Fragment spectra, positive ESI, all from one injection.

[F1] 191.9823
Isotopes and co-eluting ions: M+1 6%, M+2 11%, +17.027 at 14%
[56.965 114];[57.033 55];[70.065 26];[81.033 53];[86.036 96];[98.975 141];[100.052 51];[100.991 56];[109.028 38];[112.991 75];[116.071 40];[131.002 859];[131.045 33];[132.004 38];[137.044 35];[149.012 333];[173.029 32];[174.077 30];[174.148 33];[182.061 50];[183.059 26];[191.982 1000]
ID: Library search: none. No confident formula. Retention time: 0.4 min. Energy setting: 30.

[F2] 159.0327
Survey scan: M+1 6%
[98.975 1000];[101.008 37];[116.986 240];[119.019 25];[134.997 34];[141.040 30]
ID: Reads as inorganic or metal-containing ion. (p = 0.80). Retention time: 0.3 min. Energy setting: 30.

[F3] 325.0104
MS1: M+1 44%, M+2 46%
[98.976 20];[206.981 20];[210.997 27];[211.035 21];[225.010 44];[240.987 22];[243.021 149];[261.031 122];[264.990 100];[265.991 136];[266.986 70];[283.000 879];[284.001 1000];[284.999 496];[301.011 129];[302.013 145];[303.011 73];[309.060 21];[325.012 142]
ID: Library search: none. No confident formula. Losses from the precursor: C2H2O to 283.000, C2H4O2 to 264.990. Retention time: 0.3 min. Energy setting: 30.

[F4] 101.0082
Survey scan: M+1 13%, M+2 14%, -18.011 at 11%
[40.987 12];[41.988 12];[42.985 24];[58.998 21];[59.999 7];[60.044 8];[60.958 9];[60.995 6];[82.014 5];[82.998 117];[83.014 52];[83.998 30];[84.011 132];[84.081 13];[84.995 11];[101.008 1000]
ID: Reads as magnesium adduct ion (MgC2H5O3+). This scan alone may not settle the call. (p = 0.75). Retention time: 0.3 min. Energy setting: 30.

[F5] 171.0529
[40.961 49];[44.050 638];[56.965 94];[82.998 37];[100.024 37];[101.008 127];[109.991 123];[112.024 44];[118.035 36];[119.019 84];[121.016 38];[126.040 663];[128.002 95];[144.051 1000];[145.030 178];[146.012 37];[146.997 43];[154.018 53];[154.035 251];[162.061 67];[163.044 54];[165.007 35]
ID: Ion formula C5H12KN2O2+; adduct and structure open. This ion alone may not settle the call. Much of the strong signal is not assigned to this ion. The spectrum may be mixed. Retention time: 0.4 min. Energy setting: 30.

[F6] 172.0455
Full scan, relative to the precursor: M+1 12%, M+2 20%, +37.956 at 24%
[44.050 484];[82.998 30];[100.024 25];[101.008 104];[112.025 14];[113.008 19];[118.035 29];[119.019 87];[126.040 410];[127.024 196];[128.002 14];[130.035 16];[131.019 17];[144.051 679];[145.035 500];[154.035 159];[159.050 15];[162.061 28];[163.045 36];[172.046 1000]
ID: Reads as magnesium adduct ion (MgC5H10NO4+). (p = 0.74). Retention time: 0.4 min. Energy setting: 30.

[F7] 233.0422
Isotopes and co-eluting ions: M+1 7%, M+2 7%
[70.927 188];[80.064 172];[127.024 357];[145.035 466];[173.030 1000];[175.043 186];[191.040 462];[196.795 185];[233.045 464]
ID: Ion formula C7H14KO6+; adduct and structure open. This ion alone may not settle the call. Much of the strong signal is not assigned to this ion. Retention time: 0.4 min. Energy setting: 30.

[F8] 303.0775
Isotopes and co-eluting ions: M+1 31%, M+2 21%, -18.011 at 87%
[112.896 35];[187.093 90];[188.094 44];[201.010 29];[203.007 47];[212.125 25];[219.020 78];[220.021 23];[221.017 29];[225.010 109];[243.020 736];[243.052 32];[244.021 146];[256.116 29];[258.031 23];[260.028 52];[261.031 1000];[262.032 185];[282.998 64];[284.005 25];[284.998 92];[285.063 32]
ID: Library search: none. Candidate ion formulas, none certain: C15H12FN2O4+ (49% of fragment height). Top candidate: [M+H]+ of C15H11FN2O4. Losses from the precursor: C3H6 to 261.031. Retention time: 0.3 min. Energy setting: 30.

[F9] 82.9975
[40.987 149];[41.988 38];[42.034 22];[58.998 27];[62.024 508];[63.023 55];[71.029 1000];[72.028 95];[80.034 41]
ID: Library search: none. No confident formula. The spectrum may be mixed. Retention time: 0.3 min. Energy setting: 30.

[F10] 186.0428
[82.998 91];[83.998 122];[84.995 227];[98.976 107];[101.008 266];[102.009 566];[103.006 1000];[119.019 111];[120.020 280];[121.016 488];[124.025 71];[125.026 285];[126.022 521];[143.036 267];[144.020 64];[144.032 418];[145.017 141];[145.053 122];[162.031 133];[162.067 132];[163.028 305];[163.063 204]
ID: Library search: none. No confident formula. Losses from the precursor: C2H2O to 144.032, C2H4O2 to 126.022. The spectrum may be mixed. Retention time: 0.3 min. Energy setting: 30.

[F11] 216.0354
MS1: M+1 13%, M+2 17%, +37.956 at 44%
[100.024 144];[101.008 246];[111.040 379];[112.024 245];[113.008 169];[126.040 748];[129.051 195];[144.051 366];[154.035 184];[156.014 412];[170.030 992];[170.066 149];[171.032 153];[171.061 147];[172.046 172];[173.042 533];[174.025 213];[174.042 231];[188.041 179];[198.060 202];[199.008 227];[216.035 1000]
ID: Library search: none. No confident formula. Losses from the precursor: NH3 to 199.008, C2H2O to 174.025, CH2O2 to 170.030, C2H4O2 to 156.014. Retention time: 0.4 min. Energy setting: 30.

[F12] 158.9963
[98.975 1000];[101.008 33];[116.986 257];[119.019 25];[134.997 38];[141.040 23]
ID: Reads as inorganic or metal-containing ion. (p = 0.80) The spectrum may be mixed. Retention time: 0.3 min. Energy setting: 30.

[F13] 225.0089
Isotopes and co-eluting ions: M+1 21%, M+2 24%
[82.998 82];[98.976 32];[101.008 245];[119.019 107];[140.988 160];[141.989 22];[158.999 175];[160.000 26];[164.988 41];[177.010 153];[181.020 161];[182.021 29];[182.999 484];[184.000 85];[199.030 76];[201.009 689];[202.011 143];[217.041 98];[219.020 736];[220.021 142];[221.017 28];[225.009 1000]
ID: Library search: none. No confident formula. Losses from the precursor: C2H2O to 182.999, CO2 to 181.020. Retention time: 0.3 min. Energy setting: 30.

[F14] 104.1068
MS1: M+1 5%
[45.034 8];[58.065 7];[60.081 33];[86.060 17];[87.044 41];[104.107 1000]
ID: Ion formula C5H14NO+; adduct and structure open. This scan alone may not settle the call. Retention time: 0.4 min. Energy setting: 30.

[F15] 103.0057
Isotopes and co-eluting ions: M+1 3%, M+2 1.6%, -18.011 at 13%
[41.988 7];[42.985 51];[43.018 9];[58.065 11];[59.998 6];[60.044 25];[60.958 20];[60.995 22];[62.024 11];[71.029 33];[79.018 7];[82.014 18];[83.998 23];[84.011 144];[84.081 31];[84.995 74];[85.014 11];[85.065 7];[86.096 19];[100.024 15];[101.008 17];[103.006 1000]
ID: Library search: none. No confident formula. Losses from the precursor: H2O to 84.995, C2H2O to 60.995, C3H6 to 60.958, C2H4O2 to 42.985. Retention time: 0.3 min. Energy setting: 30.

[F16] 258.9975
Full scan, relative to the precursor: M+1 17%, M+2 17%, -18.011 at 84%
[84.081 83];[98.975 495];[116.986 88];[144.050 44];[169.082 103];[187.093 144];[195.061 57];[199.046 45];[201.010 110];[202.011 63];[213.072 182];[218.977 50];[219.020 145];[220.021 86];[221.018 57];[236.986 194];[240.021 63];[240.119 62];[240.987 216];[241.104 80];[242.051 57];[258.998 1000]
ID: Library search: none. No confident formula. Losses from the precursor: H2O to 240.987. Retention time: 0.4 min. Energy setting: 30.

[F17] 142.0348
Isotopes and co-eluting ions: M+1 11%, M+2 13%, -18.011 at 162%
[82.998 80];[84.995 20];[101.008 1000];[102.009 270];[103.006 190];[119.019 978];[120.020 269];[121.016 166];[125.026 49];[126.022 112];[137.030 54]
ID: Reads as magnesium adduct ion (MgC4H8NO3+). (p = 0.63). Retention time: 0.3 min. Energy setting: 30.

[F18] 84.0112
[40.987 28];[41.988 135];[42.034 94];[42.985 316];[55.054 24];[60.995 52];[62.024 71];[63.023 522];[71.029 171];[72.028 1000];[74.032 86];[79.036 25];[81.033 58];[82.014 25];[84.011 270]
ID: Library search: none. No confident formula. The spectrum may be mixed. Retention time: 0.3 min. Energy setting: 30.

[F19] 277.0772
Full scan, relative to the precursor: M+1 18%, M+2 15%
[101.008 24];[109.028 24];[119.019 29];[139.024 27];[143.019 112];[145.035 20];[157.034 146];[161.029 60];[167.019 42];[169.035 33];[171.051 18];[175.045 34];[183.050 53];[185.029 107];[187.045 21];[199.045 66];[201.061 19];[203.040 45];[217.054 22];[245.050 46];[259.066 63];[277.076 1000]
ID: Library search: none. No confident formula. Losses from the precursor: H2O to 259.066, CH4O to 245.050, C5H8O4 to 145.035. Retention time: 0.4 min. Energy setting: 30.

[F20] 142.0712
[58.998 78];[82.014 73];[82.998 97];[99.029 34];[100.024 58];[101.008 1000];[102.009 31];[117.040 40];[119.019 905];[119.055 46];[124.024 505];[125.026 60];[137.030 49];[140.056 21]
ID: Reads as magnesium adduct ion (MgC5H12NO2+). (p = 0.76) The spectrum may be mixed. Retention time: 0.3 min. Energy setting: 30.

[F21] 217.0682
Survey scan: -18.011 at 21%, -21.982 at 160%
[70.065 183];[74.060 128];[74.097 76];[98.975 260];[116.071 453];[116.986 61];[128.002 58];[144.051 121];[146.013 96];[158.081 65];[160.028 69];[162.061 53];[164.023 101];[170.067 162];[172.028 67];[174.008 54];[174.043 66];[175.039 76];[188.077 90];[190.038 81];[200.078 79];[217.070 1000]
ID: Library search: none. No confident formula. Low-mass fragments fit 74.060 C3H8NO+, 70.065 C4H8N+. Possible markers: 70.065 (proline immonium). Retention time: 0.4 min. Energy setting: 30.

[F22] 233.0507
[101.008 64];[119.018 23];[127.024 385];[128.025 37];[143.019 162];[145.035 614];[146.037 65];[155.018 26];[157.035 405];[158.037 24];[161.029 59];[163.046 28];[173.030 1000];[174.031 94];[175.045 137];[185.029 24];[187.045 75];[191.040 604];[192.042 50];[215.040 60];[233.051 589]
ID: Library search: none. No confident formula. Losses from the precursor: C2H2O to 191.040, C2H4O2 to 173.030. The spectrum may be mixed. Retention time: 0.4 min. Energy setting: 30.

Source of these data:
Organism or sample type: Medicago sativa (alfalfa silage)
Mass spectrometer: Thermo Orbitrap Exploris 120
Material: alfalfa silage
Method: positive mode
Treatment: no inoculation (water spray control)
Run details: factor: No inoculation; chromatography: Reversed phase; Phenomenex Kinetex HILIC (50 x 2.1 mm, 2.6 μm); sample source: CK Silage
Dataset: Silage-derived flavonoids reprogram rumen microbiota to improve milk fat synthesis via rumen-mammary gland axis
